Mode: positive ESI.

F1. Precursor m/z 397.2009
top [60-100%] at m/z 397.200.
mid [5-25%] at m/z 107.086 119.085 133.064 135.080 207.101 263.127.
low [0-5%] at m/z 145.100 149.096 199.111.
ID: Best ion formula, uncertain: C24H29O5+. Confidence 0.58. It comes off at 1.2 min.
Structure candidates for C24H30O6 [M+H-H2O]+, most likely first: Dimethyldibenzylidene sorbitol, Cc1ccc(C2OC3COC(c4ccc(C)c(C)c4)OC3C(C(O)CO)O2)cc1C: 0.10 | Cc1cc(C)cc(C2OC3COC(c4cc(C)cc(C)c4)OC3C(C(O)CO)O2)c1: 0.03 | not listed: 0.87
Peak assignments: m/z 397.200 C24H29O5+ precursor | m/z 263.127 C15H19O4+ | m/z 207.101 C12H15O3+ | m/z 199.111 C14H15O+ | m/z 149.096 C10H13O+ | m/z 135.080 C9H11O+ | m/z 133.064 C9H9O+ | m/z 119.085 C9H11+ | m/z 107.086 C8H11+

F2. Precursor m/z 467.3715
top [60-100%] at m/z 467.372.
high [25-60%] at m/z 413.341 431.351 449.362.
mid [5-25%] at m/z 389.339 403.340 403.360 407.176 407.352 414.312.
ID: Best ion formula, uncertain: C28H51O5+. A better scan would help confirm this. Confidence 0.90. It comes off at 1.2 min.
Peak assignments: m/z 467.372 C28H51O5+ precursor | m/z 449.362 C28H49O4+ (H2O lost) | m/z 431.351 C28H47O3+ (2 H2O lost) | m/z 413.341 C28H45O2+ (3 H2O lost) | m/z 407.352 C26H47O3+ (C2H4O2 lost) | m/z 403.340 C23H47O5+ (C5H4 lost) | m/z 389.339 C26H45O2+ (C2H6O3 lost)

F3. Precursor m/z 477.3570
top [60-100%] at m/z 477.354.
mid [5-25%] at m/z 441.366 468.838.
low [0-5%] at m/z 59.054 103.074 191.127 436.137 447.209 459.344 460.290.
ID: Best ion formula, uncertain: C29H49O5+. It comes off at 1.2 min.

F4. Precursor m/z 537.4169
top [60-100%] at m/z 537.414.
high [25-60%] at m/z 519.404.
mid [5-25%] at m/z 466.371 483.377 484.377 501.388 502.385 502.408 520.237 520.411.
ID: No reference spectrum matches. Formula: undetermined. Losses from the precursor: H2O to 519.404. It comes off at 1.2 min.

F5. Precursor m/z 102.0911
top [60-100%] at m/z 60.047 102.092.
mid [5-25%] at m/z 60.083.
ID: Best ion formula, uncertain: C5H12NO+. It comes off at 1.3 min.

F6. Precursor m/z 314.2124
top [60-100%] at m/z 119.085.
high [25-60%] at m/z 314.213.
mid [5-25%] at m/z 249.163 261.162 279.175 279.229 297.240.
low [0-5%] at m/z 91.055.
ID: Likely formula C20H24O2 ([M+NH4]+, ion C20H28NO2+). Confidence 0.79. It comes off at 1.3 min.
Peak assignments: m/z 314.213 C20H28NO2+ precursor | m/z 279.175 C20H23O+ (H2O + NH3 lost) | m/z 261.162 C20H21+ (2 H2O + NH3 lost) | m/z 249.163 C19H21+ (CH7NO2 lost) | m/z 119.085 C9H11+ | m/z 91.055 C7H7+

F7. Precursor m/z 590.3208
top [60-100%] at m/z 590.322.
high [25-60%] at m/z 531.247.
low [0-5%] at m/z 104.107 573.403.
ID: Probably LPC 22:6, C30H50NO7P, as [M+Na]+. Confidence 0.74. It comes off at 1.3 min.
Peak assignments: m/z 590.322 C30H50NNaO7P+ precursor | m/z 531.247 C27H41NaO7P+ (C3H9N lost) | m/z 104.107 C5H14NO+

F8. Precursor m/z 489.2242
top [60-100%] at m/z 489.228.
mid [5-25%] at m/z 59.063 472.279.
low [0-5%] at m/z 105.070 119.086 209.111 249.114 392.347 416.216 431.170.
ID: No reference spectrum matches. Formula: undetermined. Low-mass fragments fit 119.086 C9H11+, 105.070 C8H9+. It comes off at 1.4 min.

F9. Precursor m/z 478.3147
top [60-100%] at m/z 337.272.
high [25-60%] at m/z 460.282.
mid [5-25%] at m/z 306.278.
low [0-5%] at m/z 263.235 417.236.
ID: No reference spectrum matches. Candidate ion formulas, none certain: C27H44NO6+, score 0.33. It comes off at 1.5 min.

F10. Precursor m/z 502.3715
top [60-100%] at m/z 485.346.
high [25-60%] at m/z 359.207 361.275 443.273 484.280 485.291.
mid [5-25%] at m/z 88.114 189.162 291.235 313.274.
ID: Best ion formula, uncertain: C27H52NO7+. A better scan would help confirm this. It comes off at 1.5 min.

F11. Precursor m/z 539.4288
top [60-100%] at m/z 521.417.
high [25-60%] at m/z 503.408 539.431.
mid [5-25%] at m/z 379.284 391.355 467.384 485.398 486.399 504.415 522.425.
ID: Likely formula C32H58O6 ([M+H]+, ion C32H59O6+). Confidence 0.71. It comes off at 1.6 min.
Structure candidates for C32H58O6 [M+H]+, most likely first: 13,20-dioxodotriacontanedioic acid, O=C(O)CCCCCCCCCCCC(=O)CCCCCCC(=O)CCCCCCCCCCCC(=O)O: 0.11 | not listed: 0.89
Peak assignments: m/z 539.431 C32H59O6+ precursor | m/z 522.425 C32H58O5+• | m/z 521.417 C32H57O5+ (H2O lost) | m/z 504.415 C32H56O4+• | m/z 503.408 C32H55O4+ (2 H2O lost) | m/z 485.398 C32H53O3+ (3 H2O lost) | m/z 391.355 C26H47O2+ | m/z 379.284 C23H39O4+

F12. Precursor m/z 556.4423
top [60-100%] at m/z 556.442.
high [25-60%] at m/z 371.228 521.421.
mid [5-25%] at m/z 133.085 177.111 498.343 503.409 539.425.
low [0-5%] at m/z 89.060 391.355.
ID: Tentatively Octaethylene glycol monododecyl ether, CCCCCCCCCCCCOCCOCCOCCOCCOCCOCCOCCOCCO or a related isomer (C28H58O9, [M+NH4]+). It comes off at 1.6 min.

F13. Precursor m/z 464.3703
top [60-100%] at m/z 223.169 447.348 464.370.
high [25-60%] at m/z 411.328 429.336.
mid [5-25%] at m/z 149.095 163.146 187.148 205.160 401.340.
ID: Likely formula C28H46O4 ([M+NH4]+, ion C28H50NO4+). Confidence 0.77. It comes off at 1.6 min.
Peak assignments: m/z 464.370 C28H50NO4+ precursor | m/z 447.348 C28H47O4+ (NH3 lost) | m/z 429.336 C28H45O3+ (H2O + NH3 lost) | m/z 411.328 C28H43O2+ (2 H2O + NH3 lost) | m/z 401.340 C27H45O2+ (CH5NO2 lost) | m/z 223.169 C14H23O2+ | m/z 205.160 C14H21O+ | m/z 187.148 C14H19+ | m/z 149.095 C10H13O+

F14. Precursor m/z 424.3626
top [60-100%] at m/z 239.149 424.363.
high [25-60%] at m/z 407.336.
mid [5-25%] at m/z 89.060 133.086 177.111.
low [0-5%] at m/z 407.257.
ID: [M+NH4]+ of C22H46O6; probably Laureth-5, CCCCCCCCCCCCOCCOCCOCCOCCOCCO or a near isomer. Likely class: Organooxygen compounds. Confidence 0.78. It comes off at 1.7 min.
Structure candidates for C22H46O6 [M+NH4]+, most likely first: Laureth-5, CCCCCCCCCCCCOCCOCCOCCOCCOCCO: 0.78 | CCCCCCCCCCC(C)OCCOCCOCCOCCOCCO: 0.04 | not listed: 0.18
Peak assignments: m/z 424.363 C22H50NO6+ precursor | m/z 407.336 C22H47O6+ (NH3 lost) | m/z 239.149 C10H23O6+

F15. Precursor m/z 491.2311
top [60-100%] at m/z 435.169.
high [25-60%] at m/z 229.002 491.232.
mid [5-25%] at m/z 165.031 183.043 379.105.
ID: Best ion formula, uncertain: C23H41O7P2+. Likely class: Benzene and substituted derivatives. Confidence 0.59. It comes off at 1.8 min.
Peak assignments: m/z 491.232 C23H41O7P2+ precursor | m/z 435.169 C19H33O7P2+ (C4H8 lost) | m/z 379.105 C15H25O7P2+ | m/z 229.002 C5H11O6P2+ | m/z 183.043 C12H7O2+ | m/z 165.031 C5H10O4P+

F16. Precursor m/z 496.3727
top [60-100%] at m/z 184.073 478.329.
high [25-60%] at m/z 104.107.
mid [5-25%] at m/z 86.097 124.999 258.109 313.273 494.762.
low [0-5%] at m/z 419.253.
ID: Likely formula C25H54NO6P ([M+H]+, ion C25H55NO6P+). Likely class: Glycerophospholipids. Confidence 0.97. It comes off at 1.8 min.
Structure candidates for C25H54NO6P [M+H]+, most likely first: 1-O-hexadecyl-2-C-methyl-3-phosphatidylcholine, CCCCCCCCCCCCCCCCOCC(C)(O)COP(=O)([O-])OCC[N+](C)(C)C: 0.30 | 1-O-Hexadecyl-2-O-methyl-rac-glycero-3-phosphocholine, CCCCCCCCCCCCCCCCOCC(COP(=O)([O-])OCC[N+](C)(C)C)OC: 0.06 | not listed: 0.64
Peak assignments: m/z 313.273 C19H37O3+ | m/z 258.109 C8H21NO6P+ | m/z 184.073 C5H15NO4P+ | m/z 124.999 C2H6O4P+ | m/z 104.107 C5H14NO+ | m/z 86.097 C5H12N+

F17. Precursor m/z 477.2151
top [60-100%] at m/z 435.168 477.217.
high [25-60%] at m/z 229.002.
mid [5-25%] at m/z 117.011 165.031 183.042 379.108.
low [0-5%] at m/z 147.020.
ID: Best ion formula, uncertain: C22H39O7P2+. Likely class: Benzene and substituted derivatives. Confidence 0.74. It comes off at 1.8 min.
Peak assignments: m/z 477.217 C22H39O7P2+ precursor | m/z 435.168 C19H33O7P2+ (C3H6 lost) | m/z 379.108 C15H25O7P2+ (C7H14 lost) | m/z 229.002 C5H11O6P2+ | m/z 165.031 C5H10O4P+ | m/z 147.020 C5H8O3P+

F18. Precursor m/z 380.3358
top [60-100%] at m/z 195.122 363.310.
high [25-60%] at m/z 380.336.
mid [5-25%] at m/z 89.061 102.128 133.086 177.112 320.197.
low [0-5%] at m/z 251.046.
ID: [M+NH4]+ of C20H42O5; probably 3,6,9,12-Tetraoxatetracosan-1-ol, CCCCCCCCCCCCOCCOCCOCCOCCO or a near isomer. Likely class: Organooxygen compounds. Confidence 0.79. It comes off at 1.9 min.
Structure candidates for C20H42O5 [M+NH4]+, most likely first: 3,6,9,12-Tetraoxatetracosan-1-ol, CCCCCCCCCCCCOCCOCCOCCOCCO: 0.79 | 2-[2-[2-[2-(3-methylundecoxy)ethoxy]ethoxy]ethoxy]ethanol, CCCCCCCCC(C)CCOCCOCCOCCOCCO: 0.04 | not listed: 0.17
Peak assignments: m/z 380.336 C20H46NO5+ precursor | m/z 363.310 C20H43O5+ (NH3 lost) | m/z 195.122 C8H19O5+

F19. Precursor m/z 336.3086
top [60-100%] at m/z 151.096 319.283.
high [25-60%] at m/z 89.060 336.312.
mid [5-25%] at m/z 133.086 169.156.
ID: Tentatively Triethylene Glycol Monododecyl Ether, CCCCCCCCCCCCOCCOCCOCCO or a related isomer (C18H38O4, [M+NH4]+). Likely class: Organooxygen compounds. Confidence 0.69. It comes off at 1.9 min.
Structure candidates for C18H38O4 [M+NH4]+, most likely first: Triethylene Glycol Monododecyl Ether, CCCCCCCCCCCCOCCOCCOCCO: 0.69 | 2-[2-[2-(10-methylundecoxy)ethoxy]ethoxy]ethanol, CC(C)CCCCCCCCCOCCOCCOCCO: 0.06 | 2-[2-[2-(3-methylundecoxy)ethoxy]ethoxy]ethanol, CCCCCCCCC(C)CCOCCOCCOCCO: 0.05 | 2-[2-[2-(9-methylundecoxy)ethoxy]ethoxy]ethanol, CCC(C)CCCCCCCCOCCOCCOCCO: 0.04 | 2-[2-[2-(5-methylundecoxy)ethoxy]ethoxy]ethanol, CCCCCCC(C)CCCCOCCOCCOCCO: 0.03 | not listed: 0.13
Peak assignments: m/z 336.312 C18H42NO4+ precursor | m/z 319.283 C18H39O4+ (NH3 lost) | m/z 151.096 C6H15O4+

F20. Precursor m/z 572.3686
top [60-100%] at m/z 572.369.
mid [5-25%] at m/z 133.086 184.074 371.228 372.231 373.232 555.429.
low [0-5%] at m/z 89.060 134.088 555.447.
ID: Likely formula C30H54NO7P ([M+H]+, ion C30H55NO7P+). Likely class: Glycerophospholipids. Confidence 0.78. It comes off at 2.0 min.
Peak assignments: m/z 572.369 C30H55NO7P+ precursor | m/z 373.232 C16H38O7P+ | m/z 372.231 C19H35NO4P+ | m/z 184.074 C5H15NO4P+

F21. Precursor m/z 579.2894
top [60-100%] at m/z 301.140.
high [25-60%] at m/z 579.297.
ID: Best ion formula, uncertain: C32H44NaO8+. Confidence 0.76. It comes off at 2.0 min.
Peak assignments: m/z 579.297 C32H44NaO8+ precursor | m/z 301.140 C16H22NaO4+

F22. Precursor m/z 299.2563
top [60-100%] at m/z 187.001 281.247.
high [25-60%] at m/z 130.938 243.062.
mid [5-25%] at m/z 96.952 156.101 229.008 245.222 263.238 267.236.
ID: Best ion formula, uncertain: C18H35O3+. A better scan would help confirm this. It comes off at 2.0 min.

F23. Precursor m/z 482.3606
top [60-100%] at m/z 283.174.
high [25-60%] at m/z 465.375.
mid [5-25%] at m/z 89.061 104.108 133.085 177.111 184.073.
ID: Best ion formula, uncertain: C24H53NO6P+. It comes off at 2.0 min.

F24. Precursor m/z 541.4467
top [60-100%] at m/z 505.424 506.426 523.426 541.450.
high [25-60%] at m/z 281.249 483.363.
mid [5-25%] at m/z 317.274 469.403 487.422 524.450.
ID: Composition C32H61O6+; not identified further. A better scan would help confirm this. It comes off at 2.0 min.

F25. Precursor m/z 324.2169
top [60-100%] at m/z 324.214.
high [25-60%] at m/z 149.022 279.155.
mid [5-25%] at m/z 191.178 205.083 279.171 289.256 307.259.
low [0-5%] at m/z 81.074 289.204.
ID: Best ion formula, uncertain: C18H30NO4+. It comes off at 2.0 min.

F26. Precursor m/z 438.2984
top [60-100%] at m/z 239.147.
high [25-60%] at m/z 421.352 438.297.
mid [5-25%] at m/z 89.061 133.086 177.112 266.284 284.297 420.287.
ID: Best ion formula, uncertain: C21H45NO6P+. It comes off at 2.0 min.

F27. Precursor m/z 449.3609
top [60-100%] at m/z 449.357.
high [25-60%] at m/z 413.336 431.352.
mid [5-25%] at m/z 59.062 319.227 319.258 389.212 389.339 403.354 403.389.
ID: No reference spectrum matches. Formula: undetermined. Losses from the precursor: H2O to 431.352, CH2O2 to 403.354, C2H4O2 to 389.339. It comes off at 2.0 min.

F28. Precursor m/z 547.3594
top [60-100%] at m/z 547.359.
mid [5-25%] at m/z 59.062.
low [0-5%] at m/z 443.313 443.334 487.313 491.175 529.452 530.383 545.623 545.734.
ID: Best ion formula, uncertain: C27H56KO8+. Another ion of the same compound would help confirm this. It comes off at 2.0 min.

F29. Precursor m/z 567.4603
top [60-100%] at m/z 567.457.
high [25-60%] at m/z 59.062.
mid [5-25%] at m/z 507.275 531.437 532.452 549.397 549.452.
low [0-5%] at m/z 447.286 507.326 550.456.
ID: Best ion formula, uncertain: C29H63N2O8+. Another ion of the same compound would help confirm this. It comes off at 2.0 min.

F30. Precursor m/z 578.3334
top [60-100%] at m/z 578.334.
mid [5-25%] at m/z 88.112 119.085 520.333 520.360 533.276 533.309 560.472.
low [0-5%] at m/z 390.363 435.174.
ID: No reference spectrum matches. Formula: undetermined. Losses from the precursor: CH3NO to 533.309, C2H7N to 533.276. Low-mass fragments fit 119.085 C9H11+, 88.112 C5H14N+. It comes off at 2.0 min.

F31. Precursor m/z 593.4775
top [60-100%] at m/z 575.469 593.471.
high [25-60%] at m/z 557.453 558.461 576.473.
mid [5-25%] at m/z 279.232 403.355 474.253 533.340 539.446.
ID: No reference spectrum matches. Formula: undetermined. Losses from the precursor: H2O to 575.469, 2 H2O to 557.453, 3 H2O to 539.446. It comes off at 2.0 min.

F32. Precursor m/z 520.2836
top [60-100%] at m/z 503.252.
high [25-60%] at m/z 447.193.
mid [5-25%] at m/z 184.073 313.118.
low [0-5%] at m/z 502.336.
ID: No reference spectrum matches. Candidate ion formulas, none certain: C28H43NO6P+, score 0.19. It comes off at 2.1 min.

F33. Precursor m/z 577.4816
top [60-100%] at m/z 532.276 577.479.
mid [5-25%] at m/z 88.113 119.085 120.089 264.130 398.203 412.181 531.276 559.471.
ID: Best ion formula, uncertain: C36H65O5+. A better scan would help confirm this. It comes off at 2.1 min.

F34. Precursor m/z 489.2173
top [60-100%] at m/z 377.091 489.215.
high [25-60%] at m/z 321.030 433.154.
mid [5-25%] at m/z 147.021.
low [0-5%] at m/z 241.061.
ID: Best ion formula, uncertain: C23H39O7P2+. Another ion of the same compound would help confirm this. Confidence 0.78. It comes off at 2.1 min.
Peak assignments: m/z 489.215 C23H39O7P2+ precursor | m/z 433.154 C19H31O7P2+ (C4H8 lost) | m/z 377.091 C15H23O7P2+ | m/z 321.030 C11H15O7P2+ | m/z 241.061 C11H14O4P+ | m/z 147.021 C5H8O3P+

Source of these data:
Sample: method: positive mode QTOF; run type: pooled QC
Study: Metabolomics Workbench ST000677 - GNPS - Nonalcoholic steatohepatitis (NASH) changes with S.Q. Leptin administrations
